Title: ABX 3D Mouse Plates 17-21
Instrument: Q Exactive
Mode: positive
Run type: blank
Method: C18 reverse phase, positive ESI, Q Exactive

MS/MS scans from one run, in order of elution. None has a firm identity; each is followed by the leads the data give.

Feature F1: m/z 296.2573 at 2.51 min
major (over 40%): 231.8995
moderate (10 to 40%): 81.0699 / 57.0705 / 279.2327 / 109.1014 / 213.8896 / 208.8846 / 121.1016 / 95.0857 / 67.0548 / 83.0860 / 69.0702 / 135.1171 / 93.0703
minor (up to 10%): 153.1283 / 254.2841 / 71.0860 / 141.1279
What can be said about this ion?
No annotation.

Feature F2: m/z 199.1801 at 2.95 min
major (over 40%): 74.0966 [C4H12N+ (C7H11NO lost)]
moderate (10 to 40%): 100.0754 [C5H10NO+ (C6H13N lost)] / 117.9592 / 199.1805 [precursor] / 115.9640
minor (up to 10%): 135.9702 / 158.1543 [C9H20NO+ (C2H3N lost)] / 72.0452 [C3H6NO+ (C8H17N lost)] / 149.1095 / 181.7873
What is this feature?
C11H23N2O+; most likely C11H22N2O as [M+H]+. No structure assigned. Estimated probability 0.75.
Candidates for C11H22N2O [M+H]+, with the chance of each: 3-cyclohexyl-1,1-diethylurea, CCN(CC)C(=O)NC1CCCCC1, p=0.30; other, p=0.70

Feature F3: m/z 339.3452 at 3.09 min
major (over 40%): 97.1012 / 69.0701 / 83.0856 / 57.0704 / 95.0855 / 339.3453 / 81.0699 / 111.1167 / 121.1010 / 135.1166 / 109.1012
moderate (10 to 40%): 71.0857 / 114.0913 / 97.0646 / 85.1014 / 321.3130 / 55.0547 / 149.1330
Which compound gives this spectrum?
No annotation.

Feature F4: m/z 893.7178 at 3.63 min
major (over 40%): 317.2078 [C18H30NaO3+]
moderate (10 to 40%): 81.0700 [C6H9+] / 69.0701 [C5H9+]
minor (up to 10%): 97.1011 [C7H13+] / 95.0853 [C7H11+] / 640.7358 / 83.0855 [C6H11+] / 55.0546 [C4H7+] / 793.7271 / 67.0545 [C5H7+] / 260.7763 / 271.0114 / 57.0702 [C4H9+] / 194.8485 / 144.1190 / 134.9498 / 55.9388
Best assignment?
Best ion formula, uncertain: C55H98NaO7+.

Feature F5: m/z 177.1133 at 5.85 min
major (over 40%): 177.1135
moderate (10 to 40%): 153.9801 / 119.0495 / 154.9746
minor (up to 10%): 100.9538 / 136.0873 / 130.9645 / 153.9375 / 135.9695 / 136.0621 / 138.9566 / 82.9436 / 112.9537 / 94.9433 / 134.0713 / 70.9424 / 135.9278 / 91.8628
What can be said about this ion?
Best ion formula, uncertain: C9H13N4+. A better scan would help confirm this.

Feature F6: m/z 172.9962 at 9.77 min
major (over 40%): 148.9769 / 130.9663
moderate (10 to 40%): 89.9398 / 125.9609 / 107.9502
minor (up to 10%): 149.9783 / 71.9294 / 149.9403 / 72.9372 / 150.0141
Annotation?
Reads as inorganic or metal-containing ion. Estimated probability 0.80.

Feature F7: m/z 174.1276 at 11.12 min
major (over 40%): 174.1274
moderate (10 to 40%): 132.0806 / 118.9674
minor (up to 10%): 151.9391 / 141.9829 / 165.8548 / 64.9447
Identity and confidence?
C12H16N+; most likely C12H15N as [M+H]+. No structure assigned.

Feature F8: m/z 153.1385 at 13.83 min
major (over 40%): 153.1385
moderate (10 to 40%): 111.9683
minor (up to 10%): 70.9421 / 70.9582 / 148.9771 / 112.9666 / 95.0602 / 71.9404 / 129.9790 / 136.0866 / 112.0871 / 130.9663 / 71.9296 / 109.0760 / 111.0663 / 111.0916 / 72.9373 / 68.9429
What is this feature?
Best ion formula, uncertain: C9H17N2+. Another ion of the same compound would help confirm this.

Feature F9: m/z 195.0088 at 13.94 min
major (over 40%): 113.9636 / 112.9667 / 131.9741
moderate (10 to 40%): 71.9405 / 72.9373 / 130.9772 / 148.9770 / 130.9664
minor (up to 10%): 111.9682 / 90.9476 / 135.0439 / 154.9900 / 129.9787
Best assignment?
Reads as inorganic or metal-containing ion. Estimated probability 0.80.

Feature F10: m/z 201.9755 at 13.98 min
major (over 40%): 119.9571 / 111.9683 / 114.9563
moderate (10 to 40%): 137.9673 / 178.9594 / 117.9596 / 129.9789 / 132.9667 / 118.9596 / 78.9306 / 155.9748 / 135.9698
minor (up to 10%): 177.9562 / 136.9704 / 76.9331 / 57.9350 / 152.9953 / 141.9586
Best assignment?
Reads as inorganic or metal-containing ion. Estimated probability 0.80.

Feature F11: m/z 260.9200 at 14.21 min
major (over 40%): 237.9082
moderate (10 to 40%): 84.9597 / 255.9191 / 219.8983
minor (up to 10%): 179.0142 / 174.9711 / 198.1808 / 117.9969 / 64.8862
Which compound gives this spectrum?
Reads as inorganic or metal-containing ion. Estimated probability 0.80.

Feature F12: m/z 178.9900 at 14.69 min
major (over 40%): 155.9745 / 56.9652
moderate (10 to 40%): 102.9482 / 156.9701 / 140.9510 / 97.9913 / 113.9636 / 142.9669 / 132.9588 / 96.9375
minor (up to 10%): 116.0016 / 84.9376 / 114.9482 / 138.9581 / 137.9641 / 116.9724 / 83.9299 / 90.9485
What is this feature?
Reads as inorganic or metal-containing ion. Estimated probability 0.80.
